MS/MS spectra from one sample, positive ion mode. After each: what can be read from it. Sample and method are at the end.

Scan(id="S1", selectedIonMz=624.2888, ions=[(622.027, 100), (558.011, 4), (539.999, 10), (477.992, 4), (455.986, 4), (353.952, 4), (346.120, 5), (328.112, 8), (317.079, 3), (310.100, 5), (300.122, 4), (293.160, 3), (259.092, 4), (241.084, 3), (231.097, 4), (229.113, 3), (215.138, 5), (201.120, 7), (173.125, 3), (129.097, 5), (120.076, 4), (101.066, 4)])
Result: Ion formula C28H42N5O11+; adduct and structure open. This scan alone may not settle the call. Some main peaks are unassigned, so the spectrum may be mixed. RT 3.7 min.

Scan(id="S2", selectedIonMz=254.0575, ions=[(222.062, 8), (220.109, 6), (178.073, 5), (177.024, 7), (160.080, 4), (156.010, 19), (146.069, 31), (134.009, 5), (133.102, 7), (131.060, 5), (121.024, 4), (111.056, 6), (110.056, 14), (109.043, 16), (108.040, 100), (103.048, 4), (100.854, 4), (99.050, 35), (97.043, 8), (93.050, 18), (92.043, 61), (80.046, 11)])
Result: C10H12N3O3S+; most likely C10H11N3O3S as [M+H]+. No structure assigned. RT 3.7 min.

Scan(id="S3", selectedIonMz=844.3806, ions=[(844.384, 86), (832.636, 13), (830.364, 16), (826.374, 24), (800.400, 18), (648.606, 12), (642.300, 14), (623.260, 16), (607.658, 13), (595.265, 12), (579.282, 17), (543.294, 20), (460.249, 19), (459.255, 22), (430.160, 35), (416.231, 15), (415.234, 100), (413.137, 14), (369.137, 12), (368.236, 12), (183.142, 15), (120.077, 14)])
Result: Neutral losses: H2O to 826.374. RT 3.8 min.

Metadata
Source: Homo sapiens
MS platform: maXis
Extract: ethyl acetate and methanol
Method: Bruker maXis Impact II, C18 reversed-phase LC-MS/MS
Clinical group: cystic fibrosis
Material: sputum
Project: Longitudinal CF Sputum Samples
